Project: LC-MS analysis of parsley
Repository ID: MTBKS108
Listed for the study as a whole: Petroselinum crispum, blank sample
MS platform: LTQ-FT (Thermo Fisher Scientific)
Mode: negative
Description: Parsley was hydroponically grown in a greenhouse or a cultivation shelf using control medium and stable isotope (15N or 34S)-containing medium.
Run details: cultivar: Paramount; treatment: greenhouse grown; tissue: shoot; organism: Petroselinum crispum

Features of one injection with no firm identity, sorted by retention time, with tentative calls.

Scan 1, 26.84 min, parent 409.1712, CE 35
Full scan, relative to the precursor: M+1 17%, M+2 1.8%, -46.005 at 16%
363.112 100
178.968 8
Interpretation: Best ion formula, uncertain: C17H29O11-. This scan alone may not settle the call. Some main peaks are unassigned, so the spectrum may be mixed.

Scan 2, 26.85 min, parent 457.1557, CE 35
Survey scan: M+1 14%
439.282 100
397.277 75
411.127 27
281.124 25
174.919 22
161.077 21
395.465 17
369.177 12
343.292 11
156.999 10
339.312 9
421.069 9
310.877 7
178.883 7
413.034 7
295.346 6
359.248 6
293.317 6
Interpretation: Best ion formula, uncertain: C17H29O14-. This scan alone may not settle the call. Some main peaks are unassigned, so the spectrum may be mixed.

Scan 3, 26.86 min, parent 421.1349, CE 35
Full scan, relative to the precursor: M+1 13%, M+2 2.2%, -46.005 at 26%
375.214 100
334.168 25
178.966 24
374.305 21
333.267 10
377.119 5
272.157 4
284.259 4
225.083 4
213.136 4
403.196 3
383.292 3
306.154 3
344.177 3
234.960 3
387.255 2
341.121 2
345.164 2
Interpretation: Best ion formula, uncertain: C17H25O12-. This ion alone may not settle the call. Some main peaks are unassigned, so the spectrum may be mixed.

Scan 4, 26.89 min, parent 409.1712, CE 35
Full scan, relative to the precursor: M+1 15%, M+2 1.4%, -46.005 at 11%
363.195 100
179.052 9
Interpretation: Best ion formula, uncertain: C17H29O11-. This scan alone may not settle the call. Some main peaks are unassigned, so the spectrum may be mixed.

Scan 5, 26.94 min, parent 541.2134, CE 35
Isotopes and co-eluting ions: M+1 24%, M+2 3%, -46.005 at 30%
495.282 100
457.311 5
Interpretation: Best ion formula, uncertain: C22H37O15-. This scan alone may not settle the call. Some main peaks are unassigned, so the spectrum may be mixed.

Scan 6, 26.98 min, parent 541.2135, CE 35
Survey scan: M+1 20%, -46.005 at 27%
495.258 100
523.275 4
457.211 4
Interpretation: Best ion formula, uncertain: C22H37O15-. This scan alone may not settle the call. Some main peaks are unassigned, so the spectrum may be mixed.

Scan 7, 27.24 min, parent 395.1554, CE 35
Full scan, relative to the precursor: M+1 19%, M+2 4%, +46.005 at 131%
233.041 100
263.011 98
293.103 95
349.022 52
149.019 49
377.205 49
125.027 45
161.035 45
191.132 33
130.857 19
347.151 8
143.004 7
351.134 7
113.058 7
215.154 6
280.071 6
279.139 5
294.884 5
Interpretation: Best ion formula, uncertain: C16H27O11-. This ion alone may not settle the call. Some main peaks are unassigned, so the spectrum may be mixed.

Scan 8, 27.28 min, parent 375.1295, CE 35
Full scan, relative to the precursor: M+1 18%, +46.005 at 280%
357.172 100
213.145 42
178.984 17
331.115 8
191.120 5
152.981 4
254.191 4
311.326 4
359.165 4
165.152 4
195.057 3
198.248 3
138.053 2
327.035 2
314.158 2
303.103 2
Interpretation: Best ion formula, uncertain: C16H23O10-. This scan alone may not settle the call. Some main peaks are unassigned, so the spectrum may be mixed.

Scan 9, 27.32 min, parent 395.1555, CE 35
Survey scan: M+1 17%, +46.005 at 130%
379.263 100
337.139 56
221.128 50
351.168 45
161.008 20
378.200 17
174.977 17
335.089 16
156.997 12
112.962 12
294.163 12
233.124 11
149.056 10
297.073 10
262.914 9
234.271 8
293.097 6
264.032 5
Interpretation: Best ion formula, uncertain: C16H27O11-. This ion alone may not settle the call. Some main peaks are unassigned, so the spectrum may be mixed.

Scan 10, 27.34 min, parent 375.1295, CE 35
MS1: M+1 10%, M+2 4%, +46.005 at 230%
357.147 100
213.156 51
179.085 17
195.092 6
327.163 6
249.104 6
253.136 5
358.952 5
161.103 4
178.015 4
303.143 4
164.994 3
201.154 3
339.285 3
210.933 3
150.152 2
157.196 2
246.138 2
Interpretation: Best ion formula, uncertain: C16H23O10-. This scan alone may not settle the call. Some main peaks are unassigned, so the spectrum may be mixed.

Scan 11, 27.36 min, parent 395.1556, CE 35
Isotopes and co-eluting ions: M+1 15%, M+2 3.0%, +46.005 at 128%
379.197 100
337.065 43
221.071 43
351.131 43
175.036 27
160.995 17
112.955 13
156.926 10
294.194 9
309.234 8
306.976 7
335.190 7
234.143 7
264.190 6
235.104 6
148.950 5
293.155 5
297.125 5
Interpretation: Best ion formula, uncertain: C16H27O11-. Some main peaks are unassigned, so the spectrum may be mixed.

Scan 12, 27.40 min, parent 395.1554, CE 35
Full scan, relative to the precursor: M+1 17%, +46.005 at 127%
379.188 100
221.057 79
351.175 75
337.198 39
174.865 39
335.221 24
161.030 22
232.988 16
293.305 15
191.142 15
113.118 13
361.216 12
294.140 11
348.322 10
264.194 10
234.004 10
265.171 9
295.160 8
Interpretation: Best ion formula, uncertain: C16H27O11-. This ion alone may not settle the call. Some main peaks are unassigned, so the spectrum may be mixed.

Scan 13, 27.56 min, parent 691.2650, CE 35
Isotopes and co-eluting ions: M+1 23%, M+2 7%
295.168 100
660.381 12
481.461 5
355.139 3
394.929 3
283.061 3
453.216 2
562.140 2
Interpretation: Candidate ion formulas, none certain: C32H43N4O11S-, score 0.08.

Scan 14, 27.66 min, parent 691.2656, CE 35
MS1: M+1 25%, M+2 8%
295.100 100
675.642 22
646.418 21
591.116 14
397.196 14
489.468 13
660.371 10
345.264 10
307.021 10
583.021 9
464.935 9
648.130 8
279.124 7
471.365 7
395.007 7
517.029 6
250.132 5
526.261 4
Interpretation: Candidate ion formulas, none certain: C40H39N2O9-, score 0.15.

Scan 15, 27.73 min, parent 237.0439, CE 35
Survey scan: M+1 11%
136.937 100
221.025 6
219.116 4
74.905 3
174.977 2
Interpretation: Reads as inorganic or metal-containing ion.

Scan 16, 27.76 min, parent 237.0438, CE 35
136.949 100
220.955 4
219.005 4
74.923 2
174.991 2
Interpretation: Reads as inorganic or metal-containing ion. The spectrum may be mixed.

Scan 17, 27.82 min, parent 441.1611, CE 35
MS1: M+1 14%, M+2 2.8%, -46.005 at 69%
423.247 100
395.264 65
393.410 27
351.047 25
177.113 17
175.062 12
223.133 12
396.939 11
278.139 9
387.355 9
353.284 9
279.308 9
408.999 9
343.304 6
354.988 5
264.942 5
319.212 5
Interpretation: Best ion formula, uncertain: C17H29O13-. This ion alone may not settle the call. Some main peaks are unassigned, so the spectrum may be mixed.

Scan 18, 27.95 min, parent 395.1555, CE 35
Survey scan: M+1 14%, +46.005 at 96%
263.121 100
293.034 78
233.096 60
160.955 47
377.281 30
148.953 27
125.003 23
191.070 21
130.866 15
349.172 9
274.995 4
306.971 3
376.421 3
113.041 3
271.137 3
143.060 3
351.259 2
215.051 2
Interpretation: Best ion formula, uncertain: C16H27O11-. This scan alone may not settle the call. Some main peaks are unassigned, so the spectrum may be mixed.

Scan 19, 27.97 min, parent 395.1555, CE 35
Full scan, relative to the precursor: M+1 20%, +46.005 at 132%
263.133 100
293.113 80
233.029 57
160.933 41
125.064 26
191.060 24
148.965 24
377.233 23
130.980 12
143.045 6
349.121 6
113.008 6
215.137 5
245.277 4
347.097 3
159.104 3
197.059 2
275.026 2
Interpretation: Best ion formula, uncertain: C16H27O11-. This scan alone may not settle the call. Some main peaks are unassigned, so the spectrum may be mixed.

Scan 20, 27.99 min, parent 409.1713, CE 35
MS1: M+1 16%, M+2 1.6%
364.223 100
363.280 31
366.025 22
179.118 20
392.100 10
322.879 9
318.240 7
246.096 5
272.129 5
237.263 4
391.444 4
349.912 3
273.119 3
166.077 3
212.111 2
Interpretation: The ion is C17H29O11-. This scan alone may not settle the call. Some main peaks are unassigned, so the spectrum may be mixed.

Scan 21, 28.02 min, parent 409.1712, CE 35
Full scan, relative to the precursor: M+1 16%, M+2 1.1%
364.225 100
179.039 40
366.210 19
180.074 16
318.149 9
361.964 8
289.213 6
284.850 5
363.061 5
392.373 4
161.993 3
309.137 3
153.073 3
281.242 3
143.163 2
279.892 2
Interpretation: The ion is C17H29O11-. This scan alone may not settle the call. Some main peaks are unassigned, so the spectrum may be mixed.

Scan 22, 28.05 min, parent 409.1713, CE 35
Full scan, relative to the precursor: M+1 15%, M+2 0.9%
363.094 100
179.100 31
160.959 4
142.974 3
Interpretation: The ion is C17H29O11-. This scan alone may not settle the call. Some main peaks are unassigned, so the spectrum may be mixed.

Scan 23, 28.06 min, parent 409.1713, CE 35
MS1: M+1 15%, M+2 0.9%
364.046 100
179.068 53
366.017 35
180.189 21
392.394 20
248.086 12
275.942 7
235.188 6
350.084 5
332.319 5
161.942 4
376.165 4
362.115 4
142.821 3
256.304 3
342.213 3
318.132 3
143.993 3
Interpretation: The ion is C17H29O11-. This scan alone may not settle the call. Some main peaks are unassigned, so the spectrum may be mixed.

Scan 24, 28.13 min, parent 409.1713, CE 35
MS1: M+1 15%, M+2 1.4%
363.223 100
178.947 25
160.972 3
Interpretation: The ion is C17H29O11-. This scan alone may not settle the call. Some main peaks are unassigned, so the spectrum may be mixed.

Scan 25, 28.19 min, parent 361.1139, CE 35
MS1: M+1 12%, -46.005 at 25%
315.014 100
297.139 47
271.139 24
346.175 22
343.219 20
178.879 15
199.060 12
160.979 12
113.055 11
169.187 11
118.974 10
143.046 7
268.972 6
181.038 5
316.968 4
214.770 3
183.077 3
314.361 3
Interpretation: Mass differences fit C6H10O5 to 199.060.
